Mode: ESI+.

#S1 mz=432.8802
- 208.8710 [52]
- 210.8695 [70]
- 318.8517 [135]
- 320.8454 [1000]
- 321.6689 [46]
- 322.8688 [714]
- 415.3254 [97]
Reads as inorganic or metal-containing ion. A better scan would help confirm this. Retention 2026 s.

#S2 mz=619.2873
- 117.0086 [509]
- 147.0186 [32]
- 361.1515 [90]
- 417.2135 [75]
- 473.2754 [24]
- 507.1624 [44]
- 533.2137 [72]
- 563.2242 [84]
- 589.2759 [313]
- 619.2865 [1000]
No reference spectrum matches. Ranked ion formulas (unconfirmed): C31H43N2O11+ (score 0.08, explains 95%). Neutral losses: CH2O to 589.2759, C4H8 to 563.2242. Retention 2056 s.

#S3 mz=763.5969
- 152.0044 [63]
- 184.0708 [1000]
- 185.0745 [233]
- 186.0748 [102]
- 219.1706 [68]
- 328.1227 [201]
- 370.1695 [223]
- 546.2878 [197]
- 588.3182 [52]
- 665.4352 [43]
Composition C41H84N2O8P+; not identified further. Retention 2061 s.

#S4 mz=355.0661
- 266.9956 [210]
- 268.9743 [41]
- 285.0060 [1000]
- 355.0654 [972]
Reads as siloxane background ion. Retention 2081 s.

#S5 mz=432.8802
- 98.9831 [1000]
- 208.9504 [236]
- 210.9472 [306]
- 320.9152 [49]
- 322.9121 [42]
Reads as inorganic or metal-containing ion. Retention 2089 s.

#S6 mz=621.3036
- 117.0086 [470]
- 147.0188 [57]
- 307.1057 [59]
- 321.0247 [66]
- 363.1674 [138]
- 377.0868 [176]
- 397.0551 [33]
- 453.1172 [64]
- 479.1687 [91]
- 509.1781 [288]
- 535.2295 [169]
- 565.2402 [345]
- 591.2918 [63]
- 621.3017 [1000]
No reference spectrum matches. Formula: undetermined. Neutral losses: CH2O to 591.2918, C4H8 to 565.2402. Retention 2137 s.

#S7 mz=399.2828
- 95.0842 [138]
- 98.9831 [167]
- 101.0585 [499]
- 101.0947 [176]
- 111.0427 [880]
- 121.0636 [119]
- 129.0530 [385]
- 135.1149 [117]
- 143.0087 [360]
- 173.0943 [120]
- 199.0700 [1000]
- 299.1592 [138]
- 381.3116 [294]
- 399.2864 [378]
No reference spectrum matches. Formula: undetermined. Retention 2140 s.

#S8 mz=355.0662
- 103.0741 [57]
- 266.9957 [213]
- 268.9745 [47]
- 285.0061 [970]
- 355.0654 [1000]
Reads as siloxane background ion. Retention 2143 s.

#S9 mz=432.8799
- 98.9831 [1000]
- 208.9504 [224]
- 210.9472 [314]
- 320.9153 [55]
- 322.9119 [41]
Reads as inorganic or metal-containing ion. Retention 2153 s.

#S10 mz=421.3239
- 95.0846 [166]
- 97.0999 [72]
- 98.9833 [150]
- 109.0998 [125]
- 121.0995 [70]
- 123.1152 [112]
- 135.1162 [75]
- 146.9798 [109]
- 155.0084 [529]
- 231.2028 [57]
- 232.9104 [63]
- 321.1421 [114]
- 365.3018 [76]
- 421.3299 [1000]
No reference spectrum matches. Formula: undetermined. Fragments with one fitting formula: 135.1162 C10H15+, 95.0846 C7H11+. Retention 2157 s.

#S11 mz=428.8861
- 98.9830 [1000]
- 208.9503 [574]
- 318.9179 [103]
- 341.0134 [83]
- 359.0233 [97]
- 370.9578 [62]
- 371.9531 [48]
Reads as inorganic or metal-containing ion. Retention 2174 s.

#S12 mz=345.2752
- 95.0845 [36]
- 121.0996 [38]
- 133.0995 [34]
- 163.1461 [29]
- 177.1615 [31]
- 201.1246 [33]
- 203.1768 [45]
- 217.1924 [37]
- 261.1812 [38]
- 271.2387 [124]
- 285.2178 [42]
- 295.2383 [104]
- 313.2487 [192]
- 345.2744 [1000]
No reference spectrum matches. Ranked ion formulas (unconfirmed): C18H37N2O4+ (score 0.16, explains 44%). Neutral losses: CH4O to 313.2487. Retention 2184 s.

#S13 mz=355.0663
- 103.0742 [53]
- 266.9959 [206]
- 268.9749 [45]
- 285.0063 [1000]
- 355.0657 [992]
Reads as siloxane background ion. Retention 2210 s.

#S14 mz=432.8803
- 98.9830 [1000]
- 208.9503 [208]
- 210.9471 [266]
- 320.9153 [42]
Reads as inorganic or metal-containing ion. Retention 2223 s.

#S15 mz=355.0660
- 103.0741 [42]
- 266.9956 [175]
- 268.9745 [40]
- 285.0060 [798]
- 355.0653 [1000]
Reads as siloxane background ion. Retention 2391 s.

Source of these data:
Species: Homo sapiens
Acquired on: LTQ Orbitrap Velos
Time: 7 h
Strain: Calu-3
Treatment: pandemic H1N1 influenza virus (Cal04)
Extract: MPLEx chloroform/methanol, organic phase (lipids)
Material: cultured lung cells, lipid extract
Method: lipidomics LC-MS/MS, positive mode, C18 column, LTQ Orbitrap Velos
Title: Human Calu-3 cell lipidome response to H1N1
Keywords: omics, lipidomics, H7N9
